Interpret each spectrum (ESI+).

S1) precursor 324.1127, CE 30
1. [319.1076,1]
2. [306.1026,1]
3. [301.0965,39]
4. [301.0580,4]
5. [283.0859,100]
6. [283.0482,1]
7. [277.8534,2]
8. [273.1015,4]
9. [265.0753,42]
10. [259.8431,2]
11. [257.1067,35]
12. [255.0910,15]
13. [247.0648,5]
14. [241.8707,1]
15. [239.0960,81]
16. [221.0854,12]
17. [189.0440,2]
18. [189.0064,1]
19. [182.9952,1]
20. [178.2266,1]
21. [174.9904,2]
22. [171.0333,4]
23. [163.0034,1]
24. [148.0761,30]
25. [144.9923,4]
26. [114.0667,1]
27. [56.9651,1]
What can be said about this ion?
Reads as metal adduct ion. Confidence 0.60.

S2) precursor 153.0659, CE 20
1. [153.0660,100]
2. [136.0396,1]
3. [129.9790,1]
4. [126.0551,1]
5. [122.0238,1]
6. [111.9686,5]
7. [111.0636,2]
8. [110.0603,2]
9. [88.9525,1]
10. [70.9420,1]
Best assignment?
The ion is C7H9N2O2+.

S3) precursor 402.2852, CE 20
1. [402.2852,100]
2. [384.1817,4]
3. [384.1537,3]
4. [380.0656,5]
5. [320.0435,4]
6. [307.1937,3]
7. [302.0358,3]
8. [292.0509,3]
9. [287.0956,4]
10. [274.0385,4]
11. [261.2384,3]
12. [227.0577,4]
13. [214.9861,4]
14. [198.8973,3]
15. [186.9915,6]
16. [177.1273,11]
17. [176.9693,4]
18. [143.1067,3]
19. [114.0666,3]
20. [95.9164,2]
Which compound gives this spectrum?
Small ions: 143.1067 C8H15O2+, 114.0666 C4H8N3O+. Formula: undetermined. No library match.

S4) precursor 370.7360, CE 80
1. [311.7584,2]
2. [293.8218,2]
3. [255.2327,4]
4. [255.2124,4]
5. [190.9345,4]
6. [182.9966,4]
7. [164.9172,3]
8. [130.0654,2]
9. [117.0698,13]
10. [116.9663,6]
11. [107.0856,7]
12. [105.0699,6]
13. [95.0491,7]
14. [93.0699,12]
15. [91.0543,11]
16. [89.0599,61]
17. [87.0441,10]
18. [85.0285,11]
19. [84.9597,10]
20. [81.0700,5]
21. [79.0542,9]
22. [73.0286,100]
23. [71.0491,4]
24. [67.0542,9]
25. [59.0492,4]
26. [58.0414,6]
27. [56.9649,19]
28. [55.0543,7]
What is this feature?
Small ions: 117.0698 C9H9+, 107.0856 C8H11+, 105.0699 C8H9+, 95.0491 C6H7O+, 93.0699 C7H9+, 91.0543 C7H7+, 89.0599 C4H9O2+, 87.0441 C4H7O2+, 85.0285 C4H5O2+, 79.0542 C6H7+, 73.0286 C3H5O2+, 67.0542 C5H7+, 55.0543 C4H7+. Commonly read as 89.0599 (polyethylene glycol unit), though other structures fit. Formula: undetermined. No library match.

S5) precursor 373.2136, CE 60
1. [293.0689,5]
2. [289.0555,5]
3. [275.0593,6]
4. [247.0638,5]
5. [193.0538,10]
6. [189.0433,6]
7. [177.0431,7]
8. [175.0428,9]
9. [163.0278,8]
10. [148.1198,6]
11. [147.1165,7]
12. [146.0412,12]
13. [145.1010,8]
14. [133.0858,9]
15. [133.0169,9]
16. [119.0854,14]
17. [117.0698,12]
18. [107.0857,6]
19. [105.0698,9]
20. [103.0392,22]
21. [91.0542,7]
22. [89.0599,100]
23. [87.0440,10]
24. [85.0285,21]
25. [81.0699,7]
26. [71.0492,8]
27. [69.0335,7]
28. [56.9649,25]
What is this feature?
Small ions: 145.1010 C11H13+, 133.0858 C6H13O3+, 119.0854 C9H11+, 117.0698 C9H9+, 107.0857 C8H11+, 105.0698 C8H9+, 103.0392 C4H7O3+, 91.0542 C7H7+, 89.0599 C4H9O2+, 87.0440 C4H7O2+, 85.0285 C4H5O2+, 81.0699 C6H9+, 71.0492 C4H7O+, 69.0335 C4H5O+. Commonly read as 89.0599 (polyethylene glycol unit), though other structures fit. Formula: undetermined. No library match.

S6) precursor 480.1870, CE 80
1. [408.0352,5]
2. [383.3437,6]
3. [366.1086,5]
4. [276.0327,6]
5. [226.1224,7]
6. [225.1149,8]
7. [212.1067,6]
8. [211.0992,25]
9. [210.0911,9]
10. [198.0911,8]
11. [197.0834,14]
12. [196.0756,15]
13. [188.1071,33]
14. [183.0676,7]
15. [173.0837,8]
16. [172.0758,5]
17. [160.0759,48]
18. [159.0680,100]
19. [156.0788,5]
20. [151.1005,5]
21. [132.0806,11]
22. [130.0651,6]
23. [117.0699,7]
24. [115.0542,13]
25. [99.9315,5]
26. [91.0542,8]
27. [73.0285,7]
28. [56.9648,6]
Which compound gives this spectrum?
Ion C23H30NO10+, likely [M+H]+ of C23H29NO10; structure open. This scan alone may not settle the call. Confidence 0.92.
Annotated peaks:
  73.0285 = C3H5O2+
  91.0542 = C7H7+
  115.0542 = C9H7+
  117.0699 = C9H9+
  130.0651 = C9H8N+
  132.0806 = C9H10N+
  159.0680 = C10H9NO+•
  160.0759 = C10H10NO+
  172.0758 = C11H10NO+
  188.1071 = C12H14NO+
  196.0756 = C13H10NO+
  197.0834 = C13H11NO+•
  198.0911 = C13H12NO+
  210.0911 = C14H12NO+
  211.0992 = C14H13NO+•
  212.1067 = C14H14NO+
  226.1224 = C15H16NO+

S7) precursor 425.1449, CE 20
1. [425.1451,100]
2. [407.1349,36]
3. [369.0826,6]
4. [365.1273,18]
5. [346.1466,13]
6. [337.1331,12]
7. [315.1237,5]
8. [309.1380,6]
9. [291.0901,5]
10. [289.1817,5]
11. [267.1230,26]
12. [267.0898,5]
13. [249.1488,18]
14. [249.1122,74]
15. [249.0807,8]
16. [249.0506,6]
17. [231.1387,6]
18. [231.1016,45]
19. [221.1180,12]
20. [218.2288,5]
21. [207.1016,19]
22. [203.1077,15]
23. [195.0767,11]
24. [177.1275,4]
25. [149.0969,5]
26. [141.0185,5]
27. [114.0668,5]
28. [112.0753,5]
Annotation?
Best ion formula, uncertain: C20H25O10+. This scan alone may not settle the call. Confidence 0.77.
Annotated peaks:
  141.0185 = C6H5O4+
  149.0969 = C10H13O+
  177.1275 = C12H17O+
  203.1077 = C13H15O2+
  207.1016 = C12H15O3+
  221.1180 = C13H17O3+
  231.1016 = C14H15O3+ (loss of C6H10O7)
  231.1387 = C15H19O2+ (loss of C5H6O8)
  249.1122 = C14H17O4+ (loss of C6H8O6)
  249.1488 = C15H21O3+ (loss of C5H4O7)
  267.1230 = C14H19O5+ (loss of C6H6O5)
  315.1237 = C18H19O5+ (loss of C2H6O5)
  369.0826 = C16H17O10+ (loss of C4H8)
  407.1349 = C20H23O9+ (loss of H2O)
  425.1451 = C20H25O10+ precursor

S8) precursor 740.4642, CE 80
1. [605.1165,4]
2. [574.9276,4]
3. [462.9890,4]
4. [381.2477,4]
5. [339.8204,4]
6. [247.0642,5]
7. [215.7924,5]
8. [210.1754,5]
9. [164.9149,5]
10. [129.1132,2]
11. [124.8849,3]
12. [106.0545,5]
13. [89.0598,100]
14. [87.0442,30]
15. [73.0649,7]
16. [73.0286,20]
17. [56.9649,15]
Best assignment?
[M+NH4]+ of C32H66O17; best candidate, uncertain: HO-PEG16-OH, OCCOCCOCCOCCOCCOCCOCCOCCOCCOCCOCCOCCOCCOCCOCCOCCO. Confidence 0.70.
Candidates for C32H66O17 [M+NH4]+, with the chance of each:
  HO-PEG16-OH, OCCOCCOCCOCCOCCOCCOCCOCCOCCOCCOCCOCCOCCOCCOCCOCCO: 0.70
  something else: 0.30
Annotated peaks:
  73.0286 = C3H5O2+
  73.0649 = C4H9O+
  87.0442 = C4H7O2+
  89.0598 = C4H9O2+

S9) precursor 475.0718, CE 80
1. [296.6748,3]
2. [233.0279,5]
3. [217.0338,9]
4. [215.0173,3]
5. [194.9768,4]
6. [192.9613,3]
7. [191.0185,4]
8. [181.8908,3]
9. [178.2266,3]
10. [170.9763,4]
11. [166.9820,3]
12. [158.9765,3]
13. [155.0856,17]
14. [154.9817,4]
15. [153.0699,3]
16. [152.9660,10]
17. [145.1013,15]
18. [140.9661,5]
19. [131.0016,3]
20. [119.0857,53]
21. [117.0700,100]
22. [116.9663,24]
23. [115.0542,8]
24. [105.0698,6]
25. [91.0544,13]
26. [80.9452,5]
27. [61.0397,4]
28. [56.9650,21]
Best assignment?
Small ions: 155.0856 C12H11+, 145.1013 C11H13+, 119.0857 C9H11+, 117.0700 C9H9+, 115.0542 C9H7+, 105.0698 C8H9+, 91.0544 C7H7+. Formula: undetermined. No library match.

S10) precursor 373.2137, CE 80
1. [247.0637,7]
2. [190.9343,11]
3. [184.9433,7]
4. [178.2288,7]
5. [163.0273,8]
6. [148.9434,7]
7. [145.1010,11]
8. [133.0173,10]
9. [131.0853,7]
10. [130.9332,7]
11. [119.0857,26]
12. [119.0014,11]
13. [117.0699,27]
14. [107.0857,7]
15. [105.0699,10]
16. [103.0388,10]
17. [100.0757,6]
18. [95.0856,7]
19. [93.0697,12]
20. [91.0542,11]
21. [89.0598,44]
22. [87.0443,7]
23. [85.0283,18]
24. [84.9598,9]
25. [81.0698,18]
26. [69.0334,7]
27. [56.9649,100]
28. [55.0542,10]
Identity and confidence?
Small ions: 145.1010 C11H13+, 131.0853 C10H11+, 119.0857 C9H11+, 117.0699 C9H9+, 107.0857 C8H11+, 105.0699 C8H9+, 103.0388 C4H7O3+, 100.0757 C5H10NO+, 95.0856 C7H11+, 93.0697 C7H9+, 91.0542 C7H7+, 89.0598 C4H9O2+, 87.0443 C4H7O2+, 85.0283 C4H5O2+, 81.0698 C6H9+, 69.0334 C4H5O+, 55.0542 C4H7+. Commonly read as 89.0598 (polyethylene glycol unit), though other structures fit. Formula: undetermined. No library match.

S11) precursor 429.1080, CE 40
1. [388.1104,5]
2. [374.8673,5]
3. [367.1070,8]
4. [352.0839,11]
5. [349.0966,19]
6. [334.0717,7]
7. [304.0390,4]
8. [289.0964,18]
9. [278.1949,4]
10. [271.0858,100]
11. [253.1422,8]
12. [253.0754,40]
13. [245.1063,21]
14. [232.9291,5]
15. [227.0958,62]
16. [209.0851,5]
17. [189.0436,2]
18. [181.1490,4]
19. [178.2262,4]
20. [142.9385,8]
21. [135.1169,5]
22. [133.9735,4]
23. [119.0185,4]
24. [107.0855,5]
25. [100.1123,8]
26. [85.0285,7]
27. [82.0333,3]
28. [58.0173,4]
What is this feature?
Precursor loses C6H8O6 to 253.0754. Formula candidates: C16H21N4O8S+ 0.53. The first would be C16H20N4O8S as [M+H]+. If C16H21N4O8S+: assigned ions: 367.1070 C15H19N4O5S+, 334.0717 C11H16N3O7S+, 304.0390 C13H10N3O4S+, 289.0964 C10H17N4O4S+, 245.1063 C9H17N4O2S+, 135.1169 C10H15+, 107.0855 C8H11+, 100.1123 C6H14N+, 85.0285 C4H5O2+. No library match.

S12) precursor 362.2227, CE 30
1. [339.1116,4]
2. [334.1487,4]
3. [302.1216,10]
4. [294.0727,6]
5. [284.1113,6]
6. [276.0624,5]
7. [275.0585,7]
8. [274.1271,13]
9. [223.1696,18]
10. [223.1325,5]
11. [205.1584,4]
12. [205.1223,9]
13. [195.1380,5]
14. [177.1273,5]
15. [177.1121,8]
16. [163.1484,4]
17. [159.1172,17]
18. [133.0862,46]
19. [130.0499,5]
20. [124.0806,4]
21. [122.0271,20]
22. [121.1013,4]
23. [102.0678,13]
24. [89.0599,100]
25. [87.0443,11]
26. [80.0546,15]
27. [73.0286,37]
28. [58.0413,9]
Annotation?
Small ions: 159.1172 C12H15+, 133.0862 C6H13O3+, 89.0599 C4H9O2+, 87.0443 C4H7O2+, 73.0286 C3H5O2+. Commonly read as 133.0862 (polyethylene glycol unit), 89.0599 (polyethylene glycol unit), though other structures fit. Formula: undetermined. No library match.

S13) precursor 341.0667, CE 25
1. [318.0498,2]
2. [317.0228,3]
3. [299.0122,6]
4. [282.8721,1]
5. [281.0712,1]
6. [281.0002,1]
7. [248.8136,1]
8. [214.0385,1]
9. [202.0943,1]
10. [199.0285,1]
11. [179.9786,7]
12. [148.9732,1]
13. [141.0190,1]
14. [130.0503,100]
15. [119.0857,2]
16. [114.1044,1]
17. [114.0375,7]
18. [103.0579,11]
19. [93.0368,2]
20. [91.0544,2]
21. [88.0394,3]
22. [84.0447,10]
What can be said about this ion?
[M+H]+ of C11H20N2O4S3; best candidate, uncertain: Thujan-3-ol, CC(=O)NC(CSC(S)=NCCCC[S+](C)[O-])C(=O)O. Confidence 0.63.
Candidates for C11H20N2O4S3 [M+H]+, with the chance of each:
  Thujan-3-ol, CC(=O)NC(CSC(S)=NCCCC[S+](C)[O-])C(=O)O: 0.63
  something else: 0.37
Annotated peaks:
  84.0447 = C4H6NO+
  103.0579 = C5H11S+
  114.0375 = C5H8NS+
  130.0503 = C5H8NO3+
  179.9786 = C4H6NO3S2+ (loss of C7H15NOS)

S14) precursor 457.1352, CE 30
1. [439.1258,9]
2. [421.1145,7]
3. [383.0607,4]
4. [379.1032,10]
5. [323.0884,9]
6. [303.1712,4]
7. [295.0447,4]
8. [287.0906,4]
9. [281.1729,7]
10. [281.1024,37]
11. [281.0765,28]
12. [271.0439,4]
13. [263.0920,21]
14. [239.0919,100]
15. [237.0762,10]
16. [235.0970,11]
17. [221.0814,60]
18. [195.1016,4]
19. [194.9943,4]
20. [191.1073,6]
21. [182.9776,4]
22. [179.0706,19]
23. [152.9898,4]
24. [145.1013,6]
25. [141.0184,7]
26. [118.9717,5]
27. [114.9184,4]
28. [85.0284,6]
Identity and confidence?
Best ion formula, uncertain: C20H25O12+. Confidence 0.72.
Annotated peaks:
  85.0284 = C4H5O2+
  141.0184 = C6H5O4+
  145.1013 = C11H13+
  179.0706 = C10H11O3+
  191.1073 = C12H15O2+
  195.1016 = C11H15O3+
  221.0814 = C12H13O4+
  235.0970 = C13H15O4+
  237.0762 = C12H13O5+
  239.0919 = C12H15O5+
  263.0920 = C14H15O5+ (loss of C6H10O7)
  281.1024 = C14H17O6+ (loss of C6H8O6)
  379.1032 = C18H19O9+ (loss of C2H6O3)
  383.0607 = C16H15O11+ (loss of C4H10O)
  421.1145 = C20H21O10+ (loss of 2 H2O)

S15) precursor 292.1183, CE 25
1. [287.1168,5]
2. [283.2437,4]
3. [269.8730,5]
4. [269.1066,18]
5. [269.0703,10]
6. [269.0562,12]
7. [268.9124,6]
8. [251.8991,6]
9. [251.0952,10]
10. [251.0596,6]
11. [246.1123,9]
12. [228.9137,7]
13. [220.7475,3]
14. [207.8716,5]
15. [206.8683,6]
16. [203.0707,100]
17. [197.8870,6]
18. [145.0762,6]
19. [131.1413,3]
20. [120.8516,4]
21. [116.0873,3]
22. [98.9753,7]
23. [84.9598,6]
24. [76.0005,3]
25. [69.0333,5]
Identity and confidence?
Best ion formula, uncertain: C15H18NO5+. Confidence 0.82.
Annotated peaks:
  69.0333 = C4H5O+
  203.0707 = C12H11O3+ (loss of C3H7NO2)
  246.1123 = C14H16NO3+ (loss of CH2O2)

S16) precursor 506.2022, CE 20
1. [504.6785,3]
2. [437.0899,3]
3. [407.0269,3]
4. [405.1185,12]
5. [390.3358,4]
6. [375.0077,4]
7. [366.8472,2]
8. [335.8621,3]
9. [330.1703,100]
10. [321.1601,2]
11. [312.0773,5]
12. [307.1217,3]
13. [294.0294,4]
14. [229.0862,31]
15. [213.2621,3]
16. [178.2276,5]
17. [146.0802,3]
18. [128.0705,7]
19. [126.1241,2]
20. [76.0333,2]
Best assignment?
Precursor loses C6H8O6 to 330.1703. Small ions: 128.0705 C6H10NO2+. Formula candidates: C25H32NO10+ 0.49. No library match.

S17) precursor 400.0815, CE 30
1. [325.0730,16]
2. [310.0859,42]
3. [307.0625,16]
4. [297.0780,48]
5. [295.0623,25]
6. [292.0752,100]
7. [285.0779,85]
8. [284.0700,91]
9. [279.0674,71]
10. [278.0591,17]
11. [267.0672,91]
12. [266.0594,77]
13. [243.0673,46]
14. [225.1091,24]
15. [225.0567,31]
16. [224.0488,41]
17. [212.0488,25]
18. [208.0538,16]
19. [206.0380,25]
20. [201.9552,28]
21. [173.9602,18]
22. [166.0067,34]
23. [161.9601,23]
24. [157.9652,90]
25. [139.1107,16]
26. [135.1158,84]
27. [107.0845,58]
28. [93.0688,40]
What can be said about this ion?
Precursor loses C6H8O6 to 224.0488. Formula: undetermined. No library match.

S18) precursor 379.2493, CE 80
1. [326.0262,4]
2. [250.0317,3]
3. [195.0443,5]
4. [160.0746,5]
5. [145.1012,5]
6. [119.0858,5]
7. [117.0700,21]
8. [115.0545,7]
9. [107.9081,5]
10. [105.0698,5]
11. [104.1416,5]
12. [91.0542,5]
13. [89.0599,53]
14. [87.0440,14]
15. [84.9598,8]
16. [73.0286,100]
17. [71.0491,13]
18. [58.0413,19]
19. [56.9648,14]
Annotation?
Small ions: 145.1012 C11H13+, 119.0858 C9H11+, 117.0700 C9H9+, 115.0545 C9H7+, 105.0698 C8H9+, 91.0542 C7H7+, 89.0599 C4H9O2+, 87.0440 C4H7O2+, 73.0286 C3H5O2+, 71.0491 C4H7O+. Commonly read as 89.0599 (polyethylene glycol unit), though other structures fit. Formula candidates: C22H35O5+ 0.38. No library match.

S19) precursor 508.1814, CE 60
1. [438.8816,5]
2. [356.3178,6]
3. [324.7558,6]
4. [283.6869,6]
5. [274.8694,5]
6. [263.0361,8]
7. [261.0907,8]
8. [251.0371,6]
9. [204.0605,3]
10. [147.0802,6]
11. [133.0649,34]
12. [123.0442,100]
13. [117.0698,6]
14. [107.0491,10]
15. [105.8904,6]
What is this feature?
Best ion formula, uncertain: C24H30NO11+. Confidence 0.68.
Annotated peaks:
  107.0491 = C7H7O+
  117.0698 = C9H9+
  123.0442 = C7H7O2+
  133.0649 = C9H9O+
  147.0802 = C10H11O+
  261.0907 = C18H13O2+

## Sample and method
Species named by the depositors: Homo sapiens
Project: Recurrent unidentified spectra of human urine (consensus spectra)
